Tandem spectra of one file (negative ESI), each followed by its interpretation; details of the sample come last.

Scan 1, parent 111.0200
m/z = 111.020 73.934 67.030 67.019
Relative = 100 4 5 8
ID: The ion is C4H3N2O2-. tR 576 s. Energy setting: 40.

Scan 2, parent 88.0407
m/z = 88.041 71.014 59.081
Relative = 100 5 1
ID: Ion C3H6NO2-, likely [M-H]- of C3H7NO2; structure open. This scan alone may not settle the call. tR 578 s. Energy setting: 40.
Structure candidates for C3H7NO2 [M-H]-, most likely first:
beta-Alanine, NCCC(=O)O, p=0.30
Alanine, CC(N)C(=O)O, p=0.21
Lactamide, CC(O)C(N)=O, p=0.03
something else, p=0.46
Annotated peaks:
71.014 C3H3O2- (NH3 lost)
88.041 C3H6NO2- (precursor)

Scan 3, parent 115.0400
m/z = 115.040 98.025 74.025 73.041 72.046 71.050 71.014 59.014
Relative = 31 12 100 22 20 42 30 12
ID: The ion is C5H7O3-. The spectrum may be mixed. tR 580 s. Energy setting: 40.

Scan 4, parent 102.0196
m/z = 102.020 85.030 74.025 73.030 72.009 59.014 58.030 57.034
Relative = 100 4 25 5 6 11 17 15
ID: Tentatively N-formylglycine, O=CNCC(=O)O (C3H5NO3, [M-H]-). Class: Carboxylic acids and derivatives. tR 582 s. Energy setting: 40.
Structure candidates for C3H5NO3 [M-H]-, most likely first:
N-formylglycine, O=CNCC(=O)O, p=0.70
something else, p=0.30
Annotated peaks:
58.030 C2H4NO- (CO2 lost)
59.014 C2H3O2- (HNCO lost)
72.009 C2H2NO2- (CH2O lost)
74.025 C2H4NO2- (CO lost)
102.020 C3H4NO3- (precursor)

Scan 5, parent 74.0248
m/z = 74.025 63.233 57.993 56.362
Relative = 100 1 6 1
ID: The ion is C2H4NO2-. Possibly formed in the source. tR 582 s. Energy setting: 40.
Annotated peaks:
57.993 CNO2- (CH4 lost)
74.025 C2H4NO2- (precursor)

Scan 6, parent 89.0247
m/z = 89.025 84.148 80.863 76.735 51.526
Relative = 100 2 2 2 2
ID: The ion is C3H5O3-. Possibly formed in the source. tR 585 s. Energy setting: 40.

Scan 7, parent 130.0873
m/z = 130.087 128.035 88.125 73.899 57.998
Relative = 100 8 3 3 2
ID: The ion is C6H12NO2-. tR 585 s. Energy setting: 40.

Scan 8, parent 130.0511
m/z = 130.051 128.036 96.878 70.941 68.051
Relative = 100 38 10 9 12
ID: The ion is C5H8NO3-. The spectrum may be mixed. tR 588 s. Energy setting: 40.

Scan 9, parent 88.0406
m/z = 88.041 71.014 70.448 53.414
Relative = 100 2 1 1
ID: The ion is C3H6NO2-. This scan alone may not settle the call. tR 590 s. Energy setting: 40.

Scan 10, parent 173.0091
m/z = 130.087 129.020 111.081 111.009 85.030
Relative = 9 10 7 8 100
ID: [M-H]- of C6H6O6, probably Aconitic acid, O=C(O)C=C(CC(=O)O)C(=O)O. Class: Carboxylic acids and derivatives. tR 590 s. Energy setting: 40.
Structure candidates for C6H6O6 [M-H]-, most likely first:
Aconitic acid, O=C(O)C=C(CC(=O)O)C(=O)O, p=0.73
something else, p=0.27
Annotated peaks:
85.030 C4H5O2- (C2O4 lost)
111.009 C5H3O3- (CH2O3 lost)
129.020 C5H5O4- (CO2 lost)

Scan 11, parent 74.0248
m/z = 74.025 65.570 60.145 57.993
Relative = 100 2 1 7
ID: The ion is C2H4NO2-. Possibly formed in the source. tR 595 s. Energy setting: 40.
Annotated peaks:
57.993 CNO2- (CH4 lost)
74.025 C2H4NO2- (precursor)

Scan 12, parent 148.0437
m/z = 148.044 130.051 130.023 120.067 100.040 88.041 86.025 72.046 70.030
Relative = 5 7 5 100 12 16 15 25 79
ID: The ion is C5H10NO2S-. Class: Carboxylic acids and derivatives. The spectrum may be mixed. tR 595 s. Energy setting: 40.
Annotated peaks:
70.030 C3H4NO- (C2H6OS lost)
72.046 C3H6NO- (C2H4OS lost)
86.025 C3H4NO2- (C2H6S lost)
88.041 C3H6NO2- (C2H4S lost)
100.040 C4H6NO2- (CH4S lost)
148.044 C5H10NO2S- (precursor)

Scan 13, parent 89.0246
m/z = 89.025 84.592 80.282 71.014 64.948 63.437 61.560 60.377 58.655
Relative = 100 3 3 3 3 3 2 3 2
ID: The ion is C3H5O3-. Possibly formed in the source. tR 597 s. Energy setting: 40.

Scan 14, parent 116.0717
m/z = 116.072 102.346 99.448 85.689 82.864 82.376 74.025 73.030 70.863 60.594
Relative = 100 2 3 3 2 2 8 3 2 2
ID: The ion is C5H10NO2-. tR 597 s. Energy setting: 40.

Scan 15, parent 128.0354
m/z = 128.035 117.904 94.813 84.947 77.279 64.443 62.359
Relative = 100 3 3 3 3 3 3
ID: Ion formula probably C5H6NO3-. This scan alone may not settle the call. tR 599 s. Energy setting: 40.

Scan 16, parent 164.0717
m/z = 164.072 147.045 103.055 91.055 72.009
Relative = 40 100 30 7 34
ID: [M-H]- of C9H11NO2, probably Phenylalanine, NC(Cc1ccccc1)C(=O)O. Class: Carboxylic acids and derivatives. tR 599 s. Energy setting: 40.
Structure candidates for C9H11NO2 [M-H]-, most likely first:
Phenylalanine, NC(Cc1ccccc1)C(=O)O, p=0.74
something else, p=0.26
Annotated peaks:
72.009 C2H2NO2- (C7H8 lost)
91.055 C7H7- from *Cc1ccccc1
103.055 C8H7- (CH3NO2 lost)
147.045 C9H7O2- (NH3 lost)
164.072 C9H10NO2- (precursor)

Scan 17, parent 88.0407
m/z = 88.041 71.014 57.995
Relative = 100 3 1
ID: Ion formula probably C3H6NO2-. tR 602 s. Energy setting: 40.
Structure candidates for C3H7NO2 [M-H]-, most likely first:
Alanine, CC(N)C(=O)O, p=0.16
Lactamide, CC(O)C(N)=O, p=0.04
something else, p=0.80
Annotated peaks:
71.014 C3H3O2- (NH3 lost)
88.041 C3H6NO2- (precursor)

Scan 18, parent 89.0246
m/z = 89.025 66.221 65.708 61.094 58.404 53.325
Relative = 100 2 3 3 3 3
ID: The ion is C3H5O3-. Possibly formed in the source. tR 609 s. Energy setting: 40.

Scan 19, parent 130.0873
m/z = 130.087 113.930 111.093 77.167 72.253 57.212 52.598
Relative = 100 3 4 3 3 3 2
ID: The ion is C6H12NO2-. This scan alone may not settle the call. tR 609 s. Energy setting: 40.

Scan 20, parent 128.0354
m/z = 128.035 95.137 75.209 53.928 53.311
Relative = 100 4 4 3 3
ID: Ion formula probably C5H6NO3-. This scan alone may not settle the call. tR 610 s. Energy setting: 40.

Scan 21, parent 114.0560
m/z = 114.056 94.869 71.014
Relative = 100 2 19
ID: Ion C5H8NO2-, likely [M-H]- of C5H9NO2; structure open. This scan alone may not settle the call. tR 612 s. Energy setting: 40.
Annotated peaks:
71.014 C3H3O2- (C2H5N lost)
114.056 C5H8NO2- (precursor)

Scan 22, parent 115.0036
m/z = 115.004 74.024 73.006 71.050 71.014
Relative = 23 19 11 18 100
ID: Tentatively Fumaric acid, O=C(O)C=CC(=O)O (C4H4O4, [M-H]-). tR 614 s. Energy setting: 40.
Structure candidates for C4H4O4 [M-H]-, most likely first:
Fumaric acid, O=C(O)C=CC(=O)O, p=0.51
5,5-dihydroxyfuran-2-one, O=C1C=CC(O)(O)O1, p=0.08
3-hydroxy-4-oxobut-2-enoic acid, O=CC(O)=CC(=O)O, p=0.08
something else, p=0.33
Annotated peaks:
71.014 C3H3O2- (CO2 lost)
115.004 C4H3O4- (precursor)

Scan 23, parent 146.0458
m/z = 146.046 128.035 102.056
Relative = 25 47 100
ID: The ion is C5H8NO4-. Class: Carboxylic acids and derivatives. tR 615 s. Energy setting: 40.
Annotated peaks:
102.056 C4H8NO2- (CO2 lost)
128.035 C5H6NO3- (H2O lost)
146.046 C5H8NO4- (precursor)

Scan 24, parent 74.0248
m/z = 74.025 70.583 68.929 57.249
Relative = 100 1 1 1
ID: The ion is C2H4NO2-. Possibly formed in the source. tR 619 s. Energy setting: 40.

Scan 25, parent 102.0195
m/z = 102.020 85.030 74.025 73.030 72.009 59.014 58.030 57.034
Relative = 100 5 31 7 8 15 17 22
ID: Tentatively N-formylglycine, O=CNCC(=O)O (C3H5NO3, [M-H]-). Class: Carboxylic acids and derivatives. tR 619 s. Energy setting: 40.
Structure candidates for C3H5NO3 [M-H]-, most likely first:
N-formylglycine, O=CNCC(=O)O, p=0.70
something else, p=0.30
Annotated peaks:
58.030 C2H4NO- (CO2 lost)
59.014 C2H3O2- (HNCO lost)
72.009 C2H2NO2- (CH2O lost)
74.025 C2H4NO2- (CO lost)
102.020 C3H4NO3- (precursor)

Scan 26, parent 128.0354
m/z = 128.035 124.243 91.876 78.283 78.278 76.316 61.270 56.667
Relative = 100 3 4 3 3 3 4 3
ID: Ion formula probably C5H6NO3-. This ion alone may not settle the call. tR 622 s. Energy setting: 40.

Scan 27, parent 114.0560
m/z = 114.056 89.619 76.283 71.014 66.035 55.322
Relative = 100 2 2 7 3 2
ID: Ion C5H8NO2-, likely [M-H]- of C5H9NO2; structure open. tR 624 s. Energy setting: 40.
Structure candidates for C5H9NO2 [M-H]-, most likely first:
Proline, O=C(O)C1CCCN1, p=0.14
4-methylazetidine-2-carboxylic acid, CC1CC(C(=O)O)N1, p=0.11
3-aminocyclobutane-1-carboxylic acid, NC1CC(C(=O)O)C1, p=0.08
1-methylazetidine-2-carboxylic acid, CN1CCC1C(=O)O, p=0.04
2-(ethenylamino)propanoic acid, C=CNC(C)C(=O)O, p=0.04
something else, p=0.59
Annotated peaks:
66.035 C4H4N- (CH4O2 lost)
71.014 C3H3O2- (C2H5N lost)
114.056 C5H8NO2- (precursor)

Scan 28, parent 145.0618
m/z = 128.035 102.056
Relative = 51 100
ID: [M-H]- of C5H10N2O3, probably Glutamine, NC(=O)CCC(N)C(=O)O. Class: Carboxylic acids and derivatives. tR 626 s. Energy setting: 40.
Structure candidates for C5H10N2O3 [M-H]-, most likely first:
Glutamine, NC(=O)CCC(N)C(=O)O, p=0.83
something else, p=0.17
Annotated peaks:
102.056 C4H8NO2- (HNCO lost)
128.035 C5H6NO3- (NH3 lost)

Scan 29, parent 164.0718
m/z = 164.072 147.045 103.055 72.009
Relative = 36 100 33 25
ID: [M-H]- of C9H11NO2, probably Phenylalanine, NC(Cc1ccccc1)C(=O)O. Class: Carboxylic acids and derivatives. tR 634 s. Energy setting: 40.
Structure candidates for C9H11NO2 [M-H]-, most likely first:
Phenylalanine, NC(Cc1ccccc1)C(=O)O, p=0.74
something else, p=0.26
Annotated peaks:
72.009 C2H2NO2- (C7H8 lost)
103.055 C8H7- (CH3NO2 lost)
147.045 C9H7O2- (NH3 lost)
164.072 C9H10NO2- (precursor)

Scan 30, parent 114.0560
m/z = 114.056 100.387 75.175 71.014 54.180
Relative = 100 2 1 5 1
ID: Ion C5H8NO2-, likely [M-H]- of C5H9NO2; structure open. This scan alone may not settle the call. tR 638 s. Energy setting: 40.
Annotated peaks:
71.014 C3H3O2- (C2H5N lost)
114.056 C5H8NO2- (precursor)

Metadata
Organism: Mus musculus
Acquired on: Thermo Q Exactive Orbitrap
This injection: extract: 80% methanol; material: T cells; chromatography: HILIC; XBridge Amide (100 x 4.6mm,3.5um)
